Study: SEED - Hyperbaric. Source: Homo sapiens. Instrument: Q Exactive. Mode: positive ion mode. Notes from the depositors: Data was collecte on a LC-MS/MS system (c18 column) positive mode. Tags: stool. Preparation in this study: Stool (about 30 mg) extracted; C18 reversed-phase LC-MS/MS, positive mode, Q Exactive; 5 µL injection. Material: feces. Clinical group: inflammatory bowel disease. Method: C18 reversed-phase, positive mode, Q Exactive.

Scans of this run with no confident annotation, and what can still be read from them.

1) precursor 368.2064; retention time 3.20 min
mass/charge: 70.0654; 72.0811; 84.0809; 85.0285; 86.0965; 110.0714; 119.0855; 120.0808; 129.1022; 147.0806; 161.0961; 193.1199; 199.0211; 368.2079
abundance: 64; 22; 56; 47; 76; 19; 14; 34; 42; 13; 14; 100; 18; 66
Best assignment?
By mass alone: 129.1022 C6H13N2O+, 120.0808 C8H10N+, 119.0855 C9H11+, 110.0714 C5H8N3+, 86.0965 C5H12N+, 85.0285 C4H5O2+, 84.0809 C5H10N+, 72.0811 C4H10N+, 70.0654 C4H8N+. Possible markers: 120.0808 (phenylalanine immonium), 110.0714 (histidine immonium), 86.0965 (leucine or isoleucine immonium).

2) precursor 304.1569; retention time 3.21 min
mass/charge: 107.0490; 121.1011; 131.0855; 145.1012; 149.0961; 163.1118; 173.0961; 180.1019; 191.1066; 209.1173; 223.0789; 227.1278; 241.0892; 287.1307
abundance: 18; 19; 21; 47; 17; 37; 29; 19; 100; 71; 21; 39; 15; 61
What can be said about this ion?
Mass differences fit NH3 to 287.1307. Tentative formulas, best first: C14H26NO4S+ (score 0.62, explains 96%). Assuming C14H26NO4S+: fragments: 287.1307 C14H23O4S+, 241.0892 C12H17O3S+, 227.1278 C12H19O4+, 223.0789 C12H15O2S+, 209.1173 C12H17O3+, 191.1066 C12H15O2+, 180.1019 C10H14NO2+, 173.0961 C12H13O+, 163.1118 C11H15O+, 149.0961 C10H13O+, 145.1012 C11H13+, 131.0855 C10H11+, 121.1011 C9H13+, 107.0490 C7H7O+.

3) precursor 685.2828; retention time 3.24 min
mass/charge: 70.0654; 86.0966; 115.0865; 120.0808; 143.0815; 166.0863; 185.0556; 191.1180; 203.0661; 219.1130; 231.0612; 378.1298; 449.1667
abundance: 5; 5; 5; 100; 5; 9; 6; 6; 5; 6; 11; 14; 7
label: C4H8N+; C5H12N+; C5H11N2O+; C8H10N+; C6H11N2O2+; C9H12NO2+; C7H9N2O4+; C11H15N2O+; C7H11N2O5+; C12H15N2O2+; C8H11N2O6+; C17H20N3O7+; C20H25N4O8+
Best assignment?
Tentative composition C32H41N6O11+. Confidence 0.55.
Chance of each structure for C32H40N6O11 [M+H]+: 0.09 CC(NC(=O)C(N)Cc1ccccc1)C(=O)NC(CC(=O)O)C(=O)NC(C)C(=O)NC(CC(=O)O)C(=O)NC(Cc1ccccc1)C(=O)O (in silico); 0.07 CC(NC(=O)C(C)NC(=O)C(CC(=O)O)NC(=O)C(N)CC(=O)O)C(=O)NC(Cc1ccccc1)C(=O)NC(Cc1ccccc1)C(=O)O; 0.84 none of these
